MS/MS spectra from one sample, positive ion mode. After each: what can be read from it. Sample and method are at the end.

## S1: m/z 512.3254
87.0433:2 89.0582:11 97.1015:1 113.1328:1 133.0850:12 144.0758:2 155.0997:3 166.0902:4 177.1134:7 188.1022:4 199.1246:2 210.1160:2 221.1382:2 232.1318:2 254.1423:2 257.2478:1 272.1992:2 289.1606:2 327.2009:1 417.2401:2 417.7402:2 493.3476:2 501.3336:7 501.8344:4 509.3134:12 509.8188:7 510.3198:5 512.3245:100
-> Fragments with one fitting formula: 144.0758 C5H10N3O2+, 113.1328 C8H17+, 97.1015 C7H13+, 87.0433 C4H7O2+. It comes off at 6.3 min.

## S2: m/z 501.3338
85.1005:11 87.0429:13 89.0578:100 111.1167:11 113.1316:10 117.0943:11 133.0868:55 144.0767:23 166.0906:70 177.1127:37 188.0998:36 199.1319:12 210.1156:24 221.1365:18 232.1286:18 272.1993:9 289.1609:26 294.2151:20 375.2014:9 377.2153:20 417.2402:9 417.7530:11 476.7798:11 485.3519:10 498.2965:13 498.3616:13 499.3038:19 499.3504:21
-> Fragments with one fitting formula: 113.1316 C8H17+, 111.1167 C8H15+, 85.1005 C6H13+. It comes off at 6.3 min.

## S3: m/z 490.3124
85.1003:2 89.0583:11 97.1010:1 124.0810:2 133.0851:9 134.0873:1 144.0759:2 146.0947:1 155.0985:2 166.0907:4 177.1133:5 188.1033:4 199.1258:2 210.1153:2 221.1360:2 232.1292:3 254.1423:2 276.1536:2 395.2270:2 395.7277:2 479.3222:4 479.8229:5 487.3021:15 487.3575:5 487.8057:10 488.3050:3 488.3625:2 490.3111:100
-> Fragments with one fitting formula: 144.0759 C5H10N3O2+, 97.1010 C7H13+, 85.1003 C6H13+. It comes off at 6.3 min.

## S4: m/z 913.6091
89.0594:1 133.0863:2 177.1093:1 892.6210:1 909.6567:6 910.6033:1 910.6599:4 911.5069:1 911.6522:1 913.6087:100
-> Fragments with one fitting formula: 133.0863 C6H13O3+, 89.0594 C4H9O2+. It comes off at 6.3 min.

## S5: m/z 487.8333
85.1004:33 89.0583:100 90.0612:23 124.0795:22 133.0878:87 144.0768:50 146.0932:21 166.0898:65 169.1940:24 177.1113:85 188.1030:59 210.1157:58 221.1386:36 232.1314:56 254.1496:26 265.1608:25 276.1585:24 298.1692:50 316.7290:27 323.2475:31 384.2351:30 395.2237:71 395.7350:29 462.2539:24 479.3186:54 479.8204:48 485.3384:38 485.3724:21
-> Fragments with one fitting formula: 169.1940 C12H25+, 85.1004 C6H13+. It comes off at 6.3 min.

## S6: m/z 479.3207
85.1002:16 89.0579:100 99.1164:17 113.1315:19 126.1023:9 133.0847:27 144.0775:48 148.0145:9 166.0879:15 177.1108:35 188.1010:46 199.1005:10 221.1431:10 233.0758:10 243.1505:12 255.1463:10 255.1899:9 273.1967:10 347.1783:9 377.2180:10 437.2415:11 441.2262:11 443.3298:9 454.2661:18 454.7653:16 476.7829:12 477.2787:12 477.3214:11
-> Fragments with one fitting formula: 126.1023 C6H12N3+, 99.1164 C7H15+. It comes off at 6.3 min.

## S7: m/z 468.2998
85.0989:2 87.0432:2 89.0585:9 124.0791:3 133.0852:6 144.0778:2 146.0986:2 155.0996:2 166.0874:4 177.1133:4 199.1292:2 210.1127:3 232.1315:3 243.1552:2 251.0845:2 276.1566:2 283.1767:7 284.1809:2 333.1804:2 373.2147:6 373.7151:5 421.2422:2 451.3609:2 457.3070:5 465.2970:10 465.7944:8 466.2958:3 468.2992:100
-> Fragments with one fitting formula: 87.0432 C4H7O2+. It comes off at 6.3 min.

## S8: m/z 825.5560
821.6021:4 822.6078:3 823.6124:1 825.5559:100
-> Tentative composition C40H82NaO15+. This ion alone may not settle the call. It comes off at 6.3 min.

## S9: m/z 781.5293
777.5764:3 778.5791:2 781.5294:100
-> Tentative composition C38H78NaO14+. This ion alone may not settle the call. It comes off at 6.3 min.

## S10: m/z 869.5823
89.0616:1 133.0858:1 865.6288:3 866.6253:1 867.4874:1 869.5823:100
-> Tentative composition C42H86NaO16+. This ion alone may not settle the call. It comes off at 6.3 min.

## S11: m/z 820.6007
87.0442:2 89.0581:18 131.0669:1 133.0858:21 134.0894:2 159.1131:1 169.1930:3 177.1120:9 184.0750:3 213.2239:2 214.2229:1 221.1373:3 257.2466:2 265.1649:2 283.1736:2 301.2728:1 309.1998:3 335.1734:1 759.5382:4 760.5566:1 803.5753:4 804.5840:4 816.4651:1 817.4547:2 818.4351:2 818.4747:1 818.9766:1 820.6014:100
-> Tentative composition C40H86NO15+. A better scan would help confirm this. It comes off at 6.3 min.
Possible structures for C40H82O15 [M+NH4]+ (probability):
- 24% CCCCCCCCCCCCOCCOCCOCCOCCOCCOCCOCCOCCOCCOCCOCCOCCOCCOCCO
- 76% other
Peak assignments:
- 820.6014 = C40H86NO15+ (precursor)
- 301.2728 = C18H37O3+
- 283.1736 = C12H27O7+
- 265.1649 = C12H25O6+
- 257.2466 = C16H33O2+
- 221.1373 = C10H21O5+
- 184.0750 = C12H10NO+
- 177.1120 = C8H17O4+
- 133.0858 = C6H13O3+
- 87.0442 = C4H7O2+

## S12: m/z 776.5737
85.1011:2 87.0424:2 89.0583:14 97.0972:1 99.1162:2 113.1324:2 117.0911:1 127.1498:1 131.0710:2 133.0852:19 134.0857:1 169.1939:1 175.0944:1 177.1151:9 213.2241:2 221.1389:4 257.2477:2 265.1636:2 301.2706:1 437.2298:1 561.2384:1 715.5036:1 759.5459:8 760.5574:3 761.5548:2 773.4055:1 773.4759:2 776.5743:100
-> Tentative composition C38H82NO14+. Class: Organooxygen compounds. It comes off at 6.3 min.
Peak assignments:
- 776.5743 = C38H82NO14+ (precursor)
- 759.5459 = C38H79O14+ loss of NH3
- 265.1636 = C12H25O6+
- 257.2477 = C16H33O2+
- 221.1389 = C10H21O5+
- 177.1151 = C11H15NO+•
- 169.1939 = C12H25+
- 133.0852 = C6H13O3+
- 131.0710 = C6H11O3+
- 117.0911 = C6H13O2+
- 113.1324 = C8H17+
- 99.1162 = C7H15+
- 85.1011 = C6H13+

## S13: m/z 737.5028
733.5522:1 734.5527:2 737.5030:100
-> Tentative composition C36H74NaO13+. A better scan would help confirm this. It comes off at 6.4 min.

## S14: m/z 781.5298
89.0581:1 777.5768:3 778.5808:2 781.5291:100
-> Tentative composition C38H78NaO14+. This ion alone may not settle the call. It comes off at 6.4 min.

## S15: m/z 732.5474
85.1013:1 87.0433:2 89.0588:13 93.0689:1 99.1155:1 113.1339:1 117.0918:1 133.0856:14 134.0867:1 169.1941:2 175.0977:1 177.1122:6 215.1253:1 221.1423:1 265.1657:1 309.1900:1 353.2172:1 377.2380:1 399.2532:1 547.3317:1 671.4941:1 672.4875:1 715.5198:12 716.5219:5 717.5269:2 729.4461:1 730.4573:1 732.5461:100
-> [M+NH4]+ of C36H74O13; a weak lead is CCCCCCCCCCCCOCCOCCOCCOCCOCCOCCOCCOCCOCCOCCOCCOCCO or something close to it. Class: Organooxygen compounds. It comes off at 6.4 min.
Possible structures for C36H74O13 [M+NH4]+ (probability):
- 42% CCCCCCCCCCCCOCCOCCOCCOCCOCCOCCOCCOCCOCCOCCOCCOCCO
- 58% other
Peak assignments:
- 732.5461 = C36H78NO13+ (precursor)
- 715.5198 = C36H75O13+ loss of NH3
- 672.4875 = C33H70NO12+ loss of C3H8O
- 671.4941 = C34H71O12+ loss of C2H7NO
- 547.3317 = C24H51O13+ loss of C12H27N
- 399.2532 = C25H35O4+
- 353.2172 = C16H33O8+
- 309.1900 = C14H29O7+
- 177.1122 = C8H17O4+
- 169.1941 = C12H25+
- 133.0856 = C6H13O3+
- 117.0918 = C6H13O2+
- 93.0689 = C7H9+
- 89.0588 = C4H9O2+
- 87.0433 = C4H7O2+
- 85.1013 = C6H13+

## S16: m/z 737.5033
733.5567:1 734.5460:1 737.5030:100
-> Tentative composition C36H74NaO13+. A better scan would help confirm this. It comes off at 6.4 min.

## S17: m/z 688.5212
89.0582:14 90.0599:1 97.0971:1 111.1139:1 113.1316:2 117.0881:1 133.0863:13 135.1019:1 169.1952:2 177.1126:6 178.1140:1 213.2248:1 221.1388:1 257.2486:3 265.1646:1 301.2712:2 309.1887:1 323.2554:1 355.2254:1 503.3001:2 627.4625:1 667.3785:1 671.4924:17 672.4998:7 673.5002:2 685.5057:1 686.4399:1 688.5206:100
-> [M+NH4]+ of C34H70O12; a weak lead is CCCCCCCCCCCCOCCOCCOCCOCCOCCOCCOCCOCCOCCOCCOCCO or something close to it. A better scan would help confirm this. It comes off at 6.4 min.
Possible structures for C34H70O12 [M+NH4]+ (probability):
- 39% CCCCCCCCCCCCOCCOCCOCCOCCOCCOCCOCCOCCOCCOCCOCCO
- 11% CCCCCCCCCOCCOCCOCCOCCOCCOCCOCCOCCOCCOCCOCCOCCC
- 50% other
Peak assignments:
- 688.5206 = C34H74NO12+ (precursor)
- 671.4924 = C34H71O12+ loss of NH3
- 355.2254 = C23H31O3+
- 265.1646 = C12H25O6+
- 221.1388 = C10H21O5+
- 177.1126 = C8H17O4+
- 169.1952 = C12H25+
- 135.1019 = C6H15O3+
- 133.0863 = C6H13O3+
- 113.1316 = C8H17+

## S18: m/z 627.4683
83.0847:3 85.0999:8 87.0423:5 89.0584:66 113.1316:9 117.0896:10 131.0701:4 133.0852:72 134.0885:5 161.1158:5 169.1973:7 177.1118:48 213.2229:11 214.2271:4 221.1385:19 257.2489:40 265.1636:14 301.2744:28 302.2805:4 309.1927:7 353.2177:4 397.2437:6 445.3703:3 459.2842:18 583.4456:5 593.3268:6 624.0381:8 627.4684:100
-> [M+H]+ of C32H66O11; a weak lead is CCCCCCCCCCCCOCCOCCOCCOCCOCCOCCOCCOCCOCCOCCO or something close to it. Class: Organooxygen compounds. A better scan would help confirm this. It comes off at 6.4 min.
Possible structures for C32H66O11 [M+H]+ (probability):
- 34% CCCCCCCCCCCCOCCOCCOCCOCCOCCOCCOCCOCCOCCOCCO
- 66% other
Peak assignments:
- 627.4684 = C32H67O11+ (precursor)
- 397.2437 = C18H37O9+
- 353.2177 = C16H33O8+
- 301.2744 = C18H37O3+
- 265.1636 = C12H25O6+
- 221.1385 = C10H21O5+
- 177.1118 = C8H17O4+
- 133.0852 = C6H13O3+
- 131.0701 = C6H11O3+
- 113.1316 = C8H17+
- 83.0847 = C6H11+

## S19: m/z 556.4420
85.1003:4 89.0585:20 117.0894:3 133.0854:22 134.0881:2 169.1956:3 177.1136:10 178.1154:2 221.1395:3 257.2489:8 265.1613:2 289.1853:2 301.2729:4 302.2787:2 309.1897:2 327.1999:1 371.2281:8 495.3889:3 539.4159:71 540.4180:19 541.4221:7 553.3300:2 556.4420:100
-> Ion C28H62NO9+, likely [M+NH4]+ of C28H58O9; structure open. This ion alone may not settle the call. It comes off at 6.4 min.
Peak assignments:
- 556.4420 = C28H62NO9+ (precursor)
- 539.4159 = C28H59O9+ loss of NH3
- 371.2281 = C16H35O9+ loss of C12H27N
- 301.2729 = C18H37O3+
- 177.1136 = C11H15NO+•
- 133.0854 = C6H13O3+
- 85.1003 = C6H13+
